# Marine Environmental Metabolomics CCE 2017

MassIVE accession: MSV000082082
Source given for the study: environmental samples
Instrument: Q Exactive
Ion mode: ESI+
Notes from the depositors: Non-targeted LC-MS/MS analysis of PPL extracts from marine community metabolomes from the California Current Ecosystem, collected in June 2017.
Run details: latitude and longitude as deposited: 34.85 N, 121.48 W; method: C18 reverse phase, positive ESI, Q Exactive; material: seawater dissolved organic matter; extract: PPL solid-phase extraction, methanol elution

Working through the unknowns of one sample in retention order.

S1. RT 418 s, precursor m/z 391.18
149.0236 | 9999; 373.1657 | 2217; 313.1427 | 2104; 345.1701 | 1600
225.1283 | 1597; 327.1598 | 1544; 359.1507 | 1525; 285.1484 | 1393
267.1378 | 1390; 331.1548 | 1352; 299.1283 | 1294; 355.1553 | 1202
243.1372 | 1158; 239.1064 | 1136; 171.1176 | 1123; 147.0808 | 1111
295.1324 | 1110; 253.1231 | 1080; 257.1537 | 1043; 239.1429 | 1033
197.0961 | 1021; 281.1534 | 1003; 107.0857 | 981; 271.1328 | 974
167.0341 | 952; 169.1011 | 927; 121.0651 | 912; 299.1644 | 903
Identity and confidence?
Low-mass fragments fit 169.1011 C13H13+, 121.0651 C8H9O+, 107.0857 C8H11+. Formula: undetermined. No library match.

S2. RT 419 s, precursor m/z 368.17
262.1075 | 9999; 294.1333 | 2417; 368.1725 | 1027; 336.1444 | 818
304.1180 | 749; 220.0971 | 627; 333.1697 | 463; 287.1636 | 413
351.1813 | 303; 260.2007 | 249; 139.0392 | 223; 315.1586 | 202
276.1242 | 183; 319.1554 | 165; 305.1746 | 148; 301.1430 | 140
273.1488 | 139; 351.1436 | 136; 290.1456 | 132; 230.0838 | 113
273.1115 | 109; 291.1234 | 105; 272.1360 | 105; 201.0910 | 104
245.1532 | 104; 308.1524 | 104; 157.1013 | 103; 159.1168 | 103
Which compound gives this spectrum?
Formula: undetermined. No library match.

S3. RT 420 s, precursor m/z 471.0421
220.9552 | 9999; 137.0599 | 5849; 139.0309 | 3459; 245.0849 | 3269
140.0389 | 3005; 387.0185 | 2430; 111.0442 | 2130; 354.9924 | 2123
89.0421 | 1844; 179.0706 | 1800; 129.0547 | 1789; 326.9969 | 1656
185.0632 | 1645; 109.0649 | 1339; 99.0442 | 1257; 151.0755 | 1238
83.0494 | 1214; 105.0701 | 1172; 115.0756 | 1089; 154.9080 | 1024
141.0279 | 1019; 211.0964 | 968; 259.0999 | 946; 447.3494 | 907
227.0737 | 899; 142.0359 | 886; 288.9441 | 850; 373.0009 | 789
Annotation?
Low-mass fragments fit 129.0547 C6H9O3+, 115.0756 C6H11O2+, 111.0442 C6H7O2+, 109.0649 C7H9O+, 105.0701 C8H9+, 99.0442 C5H7O2+, 83.0494 C5H7O+. Formula: undetermined. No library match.

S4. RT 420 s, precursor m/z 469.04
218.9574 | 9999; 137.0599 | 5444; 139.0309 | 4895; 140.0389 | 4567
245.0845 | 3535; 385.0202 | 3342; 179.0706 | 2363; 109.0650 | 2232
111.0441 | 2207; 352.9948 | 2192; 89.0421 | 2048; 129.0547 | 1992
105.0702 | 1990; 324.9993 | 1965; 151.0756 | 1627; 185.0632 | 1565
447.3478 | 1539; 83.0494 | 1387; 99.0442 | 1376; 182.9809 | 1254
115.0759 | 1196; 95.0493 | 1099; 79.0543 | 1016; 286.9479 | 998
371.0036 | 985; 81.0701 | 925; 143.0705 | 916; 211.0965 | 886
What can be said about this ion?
Low-mass fragments fit 143.0705 C7H11O3+, 129.0547 C6H9O3+, 115.0759 C6H11O2+, 111.0441 C6H7O2+, 109.0650 C7H9O+, 105.0702 C8H9+, 99.0442 C5H7O2+, 95.0493 C6H7O+, 83.0494 C5H7O+, 81.0701 C6H9+, 79.0543 C6H7+. Formula: undetermined. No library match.

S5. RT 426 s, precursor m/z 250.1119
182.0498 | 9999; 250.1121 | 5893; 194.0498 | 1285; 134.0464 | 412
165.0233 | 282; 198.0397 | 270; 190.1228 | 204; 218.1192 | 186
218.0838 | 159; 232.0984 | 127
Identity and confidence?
Formula: undetermined. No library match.

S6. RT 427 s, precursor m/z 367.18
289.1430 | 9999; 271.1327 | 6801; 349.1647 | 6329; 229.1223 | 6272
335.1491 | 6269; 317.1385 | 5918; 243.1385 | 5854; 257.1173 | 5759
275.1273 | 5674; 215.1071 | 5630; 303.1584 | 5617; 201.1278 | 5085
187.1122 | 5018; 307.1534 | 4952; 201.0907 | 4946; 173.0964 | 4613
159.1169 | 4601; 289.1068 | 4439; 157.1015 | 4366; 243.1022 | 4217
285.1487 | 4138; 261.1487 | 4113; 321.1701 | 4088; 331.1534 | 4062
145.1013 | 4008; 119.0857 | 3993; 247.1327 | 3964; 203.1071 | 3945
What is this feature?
Reads as calcium adduct ion (CaC18H31O5+).

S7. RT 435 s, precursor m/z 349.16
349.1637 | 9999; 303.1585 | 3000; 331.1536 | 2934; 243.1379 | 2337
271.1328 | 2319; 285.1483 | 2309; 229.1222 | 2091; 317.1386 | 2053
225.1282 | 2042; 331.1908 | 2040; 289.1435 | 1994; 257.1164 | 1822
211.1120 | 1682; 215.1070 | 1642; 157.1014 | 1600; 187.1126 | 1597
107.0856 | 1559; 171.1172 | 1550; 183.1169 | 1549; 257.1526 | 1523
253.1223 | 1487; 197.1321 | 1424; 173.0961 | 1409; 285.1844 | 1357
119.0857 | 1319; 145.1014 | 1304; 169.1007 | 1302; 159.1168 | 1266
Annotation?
Reads as calcium adduct ion (CaC14H31NO4S+).

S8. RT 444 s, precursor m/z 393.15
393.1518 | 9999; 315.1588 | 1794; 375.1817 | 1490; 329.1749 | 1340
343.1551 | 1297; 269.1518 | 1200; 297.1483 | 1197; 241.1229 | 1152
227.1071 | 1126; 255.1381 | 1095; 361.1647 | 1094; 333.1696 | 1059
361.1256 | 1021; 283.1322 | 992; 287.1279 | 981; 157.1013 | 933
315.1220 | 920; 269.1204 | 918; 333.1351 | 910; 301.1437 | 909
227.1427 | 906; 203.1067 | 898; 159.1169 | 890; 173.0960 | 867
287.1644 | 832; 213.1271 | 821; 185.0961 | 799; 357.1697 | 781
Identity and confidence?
Reads as calcium adduct ion (CaC15H31NO6S+).

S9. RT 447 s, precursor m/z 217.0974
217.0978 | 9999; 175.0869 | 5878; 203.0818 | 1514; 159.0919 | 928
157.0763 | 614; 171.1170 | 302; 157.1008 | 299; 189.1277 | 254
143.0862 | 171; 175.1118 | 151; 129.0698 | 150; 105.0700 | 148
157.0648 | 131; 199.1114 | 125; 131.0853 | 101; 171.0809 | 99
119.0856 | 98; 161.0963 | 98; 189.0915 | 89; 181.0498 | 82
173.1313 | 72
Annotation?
Low-mass fragments fit 159.0919 C10H11N2+, 157.0763 C10H9N2+. Formula: undetermined. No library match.

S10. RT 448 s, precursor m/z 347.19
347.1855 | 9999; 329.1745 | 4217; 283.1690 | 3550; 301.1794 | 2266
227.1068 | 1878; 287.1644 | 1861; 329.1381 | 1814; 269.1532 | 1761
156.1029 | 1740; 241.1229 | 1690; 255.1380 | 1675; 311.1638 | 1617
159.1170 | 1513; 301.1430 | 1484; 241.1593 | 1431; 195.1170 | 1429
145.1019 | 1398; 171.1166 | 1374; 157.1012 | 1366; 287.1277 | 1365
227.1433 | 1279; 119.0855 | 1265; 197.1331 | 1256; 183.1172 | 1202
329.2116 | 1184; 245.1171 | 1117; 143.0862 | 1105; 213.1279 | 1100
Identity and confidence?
Low-mass fragments fit 159.1170 C12H15+, 143.0862 C11H11+, 119.0855 C9H11+. Formula: undetermined. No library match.

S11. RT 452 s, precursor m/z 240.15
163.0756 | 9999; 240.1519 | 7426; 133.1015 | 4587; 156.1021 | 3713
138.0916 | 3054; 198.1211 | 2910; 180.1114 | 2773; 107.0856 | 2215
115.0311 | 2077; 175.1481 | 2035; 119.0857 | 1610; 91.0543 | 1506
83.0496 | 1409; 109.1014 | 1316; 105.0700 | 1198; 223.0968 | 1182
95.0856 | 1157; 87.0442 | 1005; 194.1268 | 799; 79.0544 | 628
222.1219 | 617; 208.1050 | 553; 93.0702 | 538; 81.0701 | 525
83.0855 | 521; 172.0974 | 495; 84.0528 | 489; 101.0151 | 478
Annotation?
Low-mass fragments fit 119.0857 C9H11+, 109.1014 C8H13+, 107.0856 C8H11+, 105.0700 C8H9+, 95.0856 C7H11+, 93.0702 C7H9+, 91.0543 C7H7+, 83.0855 C6H11+, 81.0701 C6H9+, 79.0544 C6H7+. Formula: undetermined. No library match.

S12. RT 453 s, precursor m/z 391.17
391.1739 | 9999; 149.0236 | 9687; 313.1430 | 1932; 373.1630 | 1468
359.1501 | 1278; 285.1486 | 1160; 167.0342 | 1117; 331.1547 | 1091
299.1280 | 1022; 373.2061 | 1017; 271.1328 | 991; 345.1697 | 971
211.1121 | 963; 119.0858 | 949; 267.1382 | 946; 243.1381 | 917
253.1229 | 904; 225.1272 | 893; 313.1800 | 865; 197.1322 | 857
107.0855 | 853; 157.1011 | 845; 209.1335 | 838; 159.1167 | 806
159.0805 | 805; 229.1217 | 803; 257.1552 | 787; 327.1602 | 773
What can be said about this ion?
Low-mass fragments fit 159.1167 C12H15+, 119.0858 C9H11+, 107.0855 C8H11+. Formula: undetermined. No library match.

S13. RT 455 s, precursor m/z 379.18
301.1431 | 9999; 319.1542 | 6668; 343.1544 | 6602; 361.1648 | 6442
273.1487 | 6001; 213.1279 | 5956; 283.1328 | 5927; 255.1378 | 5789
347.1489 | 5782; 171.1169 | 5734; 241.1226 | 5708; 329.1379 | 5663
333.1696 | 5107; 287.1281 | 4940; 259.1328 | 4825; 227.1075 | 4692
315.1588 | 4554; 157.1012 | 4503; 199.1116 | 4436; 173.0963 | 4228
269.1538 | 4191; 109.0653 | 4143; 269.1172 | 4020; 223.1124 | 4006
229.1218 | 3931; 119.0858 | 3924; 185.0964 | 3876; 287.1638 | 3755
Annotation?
Reads as calcium adduct ion (CaC16H34NO4Cl+).

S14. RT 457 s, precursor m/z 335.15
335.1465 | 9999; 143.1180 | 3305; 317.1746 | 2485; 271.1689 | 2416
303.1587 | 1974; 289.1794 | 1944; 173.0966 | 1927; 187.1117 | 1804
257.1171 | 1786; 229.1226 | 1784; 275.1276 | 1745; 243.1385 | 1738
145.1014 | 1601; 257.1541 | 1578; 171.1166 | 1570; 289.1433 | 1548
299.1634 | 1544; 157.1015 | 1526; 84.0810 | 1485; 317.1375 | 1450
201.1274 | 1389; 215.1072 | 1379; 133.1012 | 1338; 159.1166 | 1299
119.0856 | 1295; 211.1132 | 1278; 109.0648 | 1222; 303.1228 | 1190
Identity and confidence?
Reads as calcium adduct ion (CaC15H28O4Na+).

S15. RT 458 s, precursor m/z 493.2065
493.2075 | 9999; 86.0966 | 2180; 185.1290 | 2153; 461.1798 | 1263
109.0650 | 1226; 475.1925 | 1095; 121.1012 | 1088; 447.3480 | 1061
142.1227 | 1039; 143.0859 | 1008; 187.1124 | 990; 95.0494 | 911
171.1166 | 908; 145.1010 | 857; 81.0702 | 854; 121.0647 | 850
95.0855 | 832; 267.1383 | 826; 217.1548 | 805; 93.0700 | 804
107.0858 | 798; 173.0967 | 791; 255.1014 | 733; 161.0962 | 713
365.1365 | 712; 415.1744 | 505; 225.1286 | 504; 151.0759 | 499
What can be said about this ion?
Low-mass fragments fit 151.0759 C9H11O2+, 143.0859 C11H11+, 142.1227 C8H16NO+, 121.1012 C9H13+, 121.0647 C8H9O+, 109.0650 C7H9O+, 107.0858 C8H11+, 95.0855 C7H11+, 95.0494 C6H7O+, 93.0700 C7H9+, 86.0966 C5H12N+, 81.0702 C6H9+. Formula: undetermined. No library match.

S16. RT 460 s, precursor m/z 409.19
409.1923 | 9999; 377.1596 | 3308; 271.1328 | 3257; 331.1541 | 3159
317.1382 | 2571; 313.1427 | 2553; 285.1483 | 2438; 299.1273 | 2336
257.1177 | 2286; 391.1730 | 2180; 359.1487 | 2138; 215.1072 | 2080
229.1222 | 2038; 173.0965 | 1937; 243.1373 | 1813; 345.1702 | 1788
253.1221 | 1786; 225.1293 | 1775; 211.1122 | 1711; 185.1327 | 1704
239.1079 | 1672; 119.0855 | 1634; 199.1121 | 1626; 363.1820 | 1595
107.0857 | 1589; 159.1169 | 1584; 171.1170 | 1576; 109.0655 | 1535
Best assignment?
Reads as calcium adduct ion (CaC17H36NO5Cl+).

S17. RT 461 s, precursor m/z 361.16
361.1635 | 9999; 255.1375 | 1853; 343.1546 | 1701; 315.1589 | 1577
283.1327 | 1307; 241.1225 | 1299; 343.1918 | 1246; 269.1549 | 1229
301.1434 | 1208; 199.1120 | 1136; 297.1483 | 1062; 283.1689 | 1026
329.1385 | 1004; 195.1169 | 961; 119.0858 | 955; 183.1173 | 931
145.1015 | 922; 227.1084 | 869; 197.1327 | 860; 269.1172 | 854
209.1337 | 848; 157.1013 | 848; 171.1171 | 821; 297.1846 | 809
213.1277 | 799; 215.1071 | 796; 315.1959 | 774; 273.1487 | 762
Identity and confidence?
Reads as calcium adduct ion (CaC15H31NO4S+).

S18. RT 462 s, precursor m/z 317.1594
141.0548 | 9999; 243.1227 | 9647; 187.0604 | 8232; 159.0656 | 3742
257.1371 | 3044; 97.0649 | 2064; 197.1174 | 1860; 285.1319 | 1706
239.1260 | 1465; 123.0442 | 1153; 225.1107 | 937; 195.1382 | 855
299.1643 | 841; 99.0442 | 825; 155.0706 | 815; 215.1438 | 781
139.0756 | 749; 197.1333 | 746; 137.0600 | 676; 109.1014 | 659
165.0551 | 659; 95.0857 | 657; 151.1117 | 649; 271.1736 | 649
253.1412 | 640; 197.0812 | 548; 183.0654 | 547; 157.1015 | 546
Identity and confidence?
Low-mass fragments fit 159.0656 C7H11O4+, 155.0706 C8H11O3+, 151.1117 C10H15O+, 141.0548 C7H9O3+, 123.0442 C7H7O2+, 109.1014 C8H13+, 99.0442 C5H7O2+, 97.0649 C6H9O+, 95.0857 C7H11+. Formula: undetermined. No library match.

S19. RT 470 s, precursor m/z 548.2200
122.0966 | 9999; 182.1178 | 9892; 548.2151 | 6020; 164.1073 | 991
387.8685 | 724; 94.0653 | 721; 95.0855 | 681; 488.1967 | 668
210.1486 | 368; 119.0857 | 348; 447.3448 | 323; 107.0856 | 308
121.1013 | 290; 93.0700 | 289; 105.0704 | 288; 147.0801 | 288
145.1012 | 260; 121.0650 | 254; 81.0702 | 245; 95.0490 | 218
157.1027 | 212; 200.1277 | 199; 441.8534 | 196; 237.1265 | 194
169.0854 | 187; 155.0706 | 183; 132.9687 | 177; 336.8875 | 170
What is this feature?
Low-mass fragments fit 164.1073 C10H14NO+, 122.0966 C8H12N+, 95.0855 C7H11+, 94.0653 C6H8N+. Formula: undetermined. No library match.
